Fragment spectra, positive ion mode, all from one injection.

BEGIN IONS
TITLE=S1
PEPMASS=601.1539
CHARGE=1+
601.154 100 C27H30NaO14+ precursor
421.089 30 C21H18NaO8+
439.101 28 C21H20NaO9+
481.109 8 C23H22NaO10+
319.055 3
403.081 3 C21H16NaO7+
535.731 2
165.843 2
END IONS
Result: C27H30NaO14+; most likely C27H30O14 as [M+Na]+. No structure assigned. Confidence 0.86. tR 4.7 min.
Ranked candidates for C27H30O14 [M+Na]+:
CC1OC(c2c(OC3OC(CO)C(O)C(O)C3O)cc3oc(-c4ccc(O)cc4)cc(=O)c3c2O)C(O)C(O)C1O 0.30
O=c1cc(-c2ccccc2)oc2c(C3OC(CO)C(O)C(O)C3O)c(OC3OC(CO)C(O)C(O)C3O)cc(O)c12 0.17
O=c1cc(-c2ccccc2)oc2cc(O)c(C3OC(COC4OC(CO)C(O)C(O)C4O)C(O)C(O)C3O)c(O)c12 0.07
none of these 0.46

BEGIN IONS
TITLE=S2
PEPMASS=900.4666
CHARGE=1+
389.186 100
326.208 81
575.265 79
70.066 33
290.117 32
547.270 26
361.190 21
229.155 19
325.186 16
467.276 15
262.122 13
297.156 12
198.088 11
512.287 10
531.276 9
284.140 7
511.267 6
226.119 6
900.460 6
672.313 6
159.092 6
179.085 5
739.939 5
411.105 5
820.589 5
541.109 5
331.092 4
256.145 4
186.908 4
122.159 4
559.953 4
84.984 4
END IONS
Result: Small ions: 159.092 C10H11N2+, 70.066 C4H8N+. Often a marker: 70.066 (proline immonium); isomers are possible. Formula: undetermined. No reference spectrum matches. tR 4.8 min.

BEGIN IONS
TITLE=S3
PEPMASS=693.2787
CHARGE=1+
319.129 100 C16H19N2O5+
301.118 46 C16H17N2O4+
337.139 17 C16H21N2O6+
204.066 16 C11H10NO3+
325.118 7 C18H17N2O4+
675.265 7 C35H39N4O10+ loss of H2O
334.288 5
259.109 5 C14H15N2O3+
301.149 4
END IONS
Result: C35H41N4O11+; most likely C35H40N4O11 as [M+H]+. No structure assigned. Class: Tetrapyrroles and derivatives. Confidence 0.74. tR 4.8 min.
Ranked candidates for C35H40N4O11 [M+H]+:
COC(=O)C1C(=O)c2c([nH]c(Cc3[nH]c(C=O)c(C)c3CCO)c2C)C1c1[nH]c(C=C2NC(=O)C(C(O)CO)=C2CO)c(C)c1CCC(=O)O (in silico) 0.11
none of these 0.89

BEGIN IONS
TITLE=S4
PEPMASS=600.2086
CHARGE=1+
441.119 100 C23H21O9+
423.108 55 C23H19O8+
459.129 44 C23H23O10+
309.076 39 C18H13O5+
339.087 32 C19H15O6+
363.086 23 C21H15O6+
405.097 21 C23H17O7+
393.098 14 C22H17O7+
375.086 11 C22H15O6+
321.077 7 C19H13O5+
349.107 4
END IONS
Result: Ion formula probably C30H34NO12+. A better scan would help confirm this. Confidence 0.75. tR 4.8 min.

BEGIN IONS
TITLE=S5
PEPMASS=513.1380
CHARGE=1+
481.111 100 C23H22NaO10+ loss of CH4O
463.100 49
445.090 26
361.067 6 C19H14NaO6+
391.080 6
331.058 6 C18H12NaO5+
427.080 5
385.069 4
END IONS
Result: C24H26NaO11+; most likely C24H26O11 as [M+Na]+. No structure assigned. This ion alone may not settle the call. Confidence 0.71. tR 4.9 min.

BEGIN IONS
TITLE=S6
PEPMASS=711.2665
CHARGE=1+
167.071 100 C9H11O3+
175.076 92 C11H11O2+
193.086 50 C11H13O3+
339.124 37 C20H19O5+
319.097 37 C20H15O4+
351.123 36 C21H19O5+
321.112 25 C20H17O4+
353.138 24 C21H21O5+
191.070 21 C11H11O3+
137.060 20 C8H9O2+
187.076 19 C12H11O2+
340.131 18 C20H20O5+•
352.131 17 C21H20O5+•
199.075 17 C13H11O2+
179.071 14 C10H11O3+
289.086 13 C19H13O3+
307.096 13 C19H15O4+
161.060 12 C10H9O2+
341.138 12 C20H21O5+
311.128 11 C19H19O4+
355.154 11 C21H23O5+
153.055 9 C8H9O3+
147.044 9 C9H7O2+
201.091 9 C13H13O2+
107.050 8 C7H7O+
217.086 8 C13H13O3+
309.114 7 C19H17O4+
163.076 7 C10H11O2+
293.119 6 C19H17O3+
322.120 6
189.091 6 C12H13O2+
334.294 6
151.076 5 C9H11O2+
334.328 5
323.128 5 C20H19O4+
281.118 5 C18H17O3+
END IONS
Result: Ion formula probably C37H43O14+. Confidence 0.88. tR 4.9 min.

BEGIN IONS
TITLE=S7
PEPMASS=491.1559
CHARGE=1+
309.076 100 C18H13O5+
363.086 79 C21H15O6+
339.087 50 C19H15O6+
393.097 48 C22H17O7+ loss of C2H10O4
405.097 44 C23H17O7+ loss of CH10O4
423.108 44 C23H19O8+ loss of CH8O3
441.118 34 C23H21O9+ loss of CH6O2
375.087 17 C22H15O6+
387.087 14 C23H15O6+
349.107 9 C21H17O5+
377.102 6 C22H17O6+
459.129 5 C23H23O10+ loss of CH4O
335.092 4
321.075 3
END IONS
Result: C24H27O11+; most likely C24H26O11 as [M+H]+. No structure assigned. Confidence 0.78. tR 4.9 min.

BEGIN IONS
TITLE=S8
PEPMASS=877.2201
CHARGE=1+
295.060 100 C17H11O5+
349.071 87 C20H13O6+
325.071 68 C18H13O6+
409.092 54 C22H17O8+
391.081 51 C22H15O7+
379.081 51 C21H15O7+
427.103 41 C22H19O9+
361.071 22 C21H13O6+
445.114 8 C22H21O10+
373.070 8 C22H13O6+
415.104 8 C21H19O9+
313.071 6 C17H13O6+
335.092 6 C20H15O5+
283.060 5 C16H11O5+
363.085 5 C21H15O6+
337.071 5 C19H13O6+
367.082 4 C20H15O7+
397.094 4 C21H17O8+
END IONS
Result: [M+H]+ of C43H40O20; a weak lead is O=c1cc(-c2ccc(O)cc2)oc2c(Cc3c(O)c(C4OC(CO)C(O)C(O)C4O)c(O)c4c(=O)cc(-c5ccc(O)cc5)oc34)c(O)c(C3OC(CO)C(O)C(O)C3O)c(O)c12 or something close to it. Class: Flavonoids. Confidence 0.50. tR 4.9 min.
Ranked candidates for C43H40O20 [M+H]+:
O=c1cc(-c2ccc(O)cc2)oc2c(Cc3c(O)c(C4OC(CO)C(O)C(O)C4O)c(O)c4c(=O)cc(-c5ccc(O)cc5)oc34)c(O)c(C3OC(CO)C(O)C(O)C3O)c(O)c12 0.35
none of these 0.65

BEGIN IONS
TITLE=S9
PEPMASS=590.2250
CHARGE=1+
441.119 100
423.108 59
459.130 43
309.076 38
339.087 36
405.097 24 C23H17O7+
363.087 23 C21H15O6+
393.097 20
321.075 9
375.086 9
313.070 6
379.082 6 C21H15O7+
179.071 6 C10H11O3+
283.060 5
337.071 4
158.082 4 C7H12NO3+
349.108 4
END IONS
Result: Ion formula probably C28H33N5NaO8+. This ion alone may not settle the call. Confidence 0.66. tR 4.9 min.

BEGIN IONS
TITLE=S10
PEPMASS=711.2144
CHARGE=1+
273.076 100 C15H13O5+
127.039 50 C6H7O3+
145.050 45 C6H9O4+
175.076 36 C11H11O2+
167.070 35 C9H11O3+
195.029 30 C9H7O5+
103.039 28 C4H7O3+
381.096 22 C21H17O7+
97.029 20 C5H5O2+
339.124 18 C20H19O5+
339.087 18 C19H15O6+
315.087 18 C17H15O6+
351.122 17 C21H19O5+
353.138 17 C21H21O5+
319.097 17 C20H15O4+
153.019 15 C7H5O4+
193.087 15 C11H13O3+
163.061 15 C6H11O5+
85.029 13 C4H5O2+
352.130 13 C21H20O5+•
297.077 11 C17H13O5+
219.028 11 C11H7O5+
191.070 10 C11H11O3+
373.141 10
147.044 9 C9H7O2+
137.060 9 C8H9O2+
321.111 8 C20H17O4+
161.061 8 C10H9O2+
115.039 8 C5H7O3+
187.060 7 C8H11O5+
179.071 7 C10H11O3+
261.038 7
133.050 6 C5H9O4+
340.130 6
429.122 6 C15H25O14+
313.121 6 C22H17O2+
END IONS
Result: C32H39O18+; most likely C32H38O18 as [M+H]+. No structure assigned. Class: Flavonoids. Confidence 0.88. tR 5.0 min.
Ranked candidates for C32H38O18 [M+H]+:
CC(O)(CC(=O)O)CC(=O)OCC1OC(Oc2cc(O)c3c(c2)OC(c2ccc(O)cc2)CC3=O)C(OC2OCC(O)(CO)C2O)C(O)C1O (in silico) 0.20
CC(O)(CC(=O)O)CC(=O)OCC1OC(Oc2cc(O)c3c(c2)OC(c2ccc(O)cc2)CC3=O)C(OC2OCC(O)C(O)C2O)C(O)C1O (in silico) 0.03
none of these 0.77

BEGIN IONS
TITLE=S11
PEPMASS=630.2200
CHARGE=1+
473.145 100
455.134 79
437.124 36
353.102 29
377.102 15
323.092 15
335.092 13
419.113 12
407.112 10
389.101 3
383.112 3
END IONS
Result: Ranked ion formulas (unconfirmed): C31H36NO13+ 0.21. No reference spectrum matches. tR 5.0 min.

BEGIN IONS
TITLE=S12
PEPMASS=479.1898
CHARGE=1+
479.189 100 C24H31O10+ precursor
303.050 53 C15H11O7+
191.143 46 C13H19O+
435.199 46 C23H31O8+ loss of CO2
133.101 21 C10H13+
137.096 11 C9H13O+
393.189 9
127.039 8 C6H7O3+
145.050 8 C6H9O4+
109.029 8 C6H5O2+
231.135 5
107.086 5 C8H11+
85.029 5 C4H5O2+
289.054 4
173.133 4 C13H17+
271.045 3 C11H11O8+
113.024 2 C5H5O3+
149.133 2 C11H17+
271.077 2
85.952 2
289.956 2
320.082 2
125.863 2
70.984 2
204.237 2
END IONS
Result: Ion formula probably C24H31O10+. Possibly formed in the source. Confidence 0.80. tR 5.0 min.

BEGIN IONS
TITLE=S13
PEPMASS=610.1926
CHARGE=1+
460.140 100 C26H22NO7+
574.171 52 C31H28NO10+ loss of 2 H2O
514.151 45 C29H24NO8+ loss of C2H8O4
592.182 35 C31H30NO11+ loss of H2O
556.162 32 C31H26NO9+ loss of 3 H2O
526.150 30 C30H24NO8+ loss of CH8O4
355.071 19 C18H13NO7+•
490.152 14 C27H24NO8+
425.129 10
538.149 10 C31H24NO8+ loss of H8O4
500.174 10
334.332 9
295.060 8 C17H11O5+
528.166 8 C30H26NO8+ loss of CH6O4
334.299 7
520.143 6
349.071 6 C20H13O6+
239.096 5
299.059 4
354.161 4
END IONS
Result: Ion formula probably C31H32NO12+. Confidence 0.82. tR 5.0 min.

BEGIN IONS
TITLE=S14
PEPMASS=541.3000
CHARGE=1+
541.299 100 C26H46NaO10+ precursor
361.236 25 C20H34NaO4+
203.053 18 C6H12NaO6+
291.193 15 C16H28NaO3+
334.302 4
334.338 3
141.052 2 C5H10NaO3+
363.250 2 C20H36NaO4+
343.226 2 C20H32NaO3+
334.265 2
379.244 2 C20H36NaO5+
523.928 2
82.922 2
334.392 2
75.096 1
END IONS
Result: Ion formula probably C26H46NaO10+. This ion alone may not settle the call. Confidence 0.89. tR 5.1 min.

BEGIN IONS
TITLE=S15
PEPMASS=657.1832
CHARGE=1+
507.130 100 C27H23O10+
537.140 86 C28H25O11+
561.139 57 C30H25O11+ loss of C2H8O4
621.160 37 C32H29O13+ loss of 2 H2O
603.151 34 C32H27O12+ loss of 3 H2O
591.150 27 C31H27O12+ loss of CH6O3
639.171 17 C32H31O14+ loss of H2O
573.137 13 C31H25O11+ loss of CH8O4
519.129 11 C28H23O10+
585.140 10 C32H25O11+ loss of H8O4
547.162 6 C30H27O10+
495.130 5 C26H23O10+
575.154 4
543.125 4
299.056 3
END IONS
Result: Ion formula probably C32H33O15+. Confidence 0.51. tR 5.1 min.

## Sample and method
Source: Passiflora incarnata
Acquired on: Orbitrap Fusion
Study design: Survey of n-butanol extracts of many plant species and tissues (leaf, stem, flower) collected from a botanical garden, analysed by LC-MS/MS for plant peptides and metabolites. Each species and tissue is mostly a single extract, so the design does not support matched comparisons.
Material: leaf
Setting: botanical garden, adult live plants
Data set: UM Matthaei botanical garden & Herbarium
Tags: Plant peptides
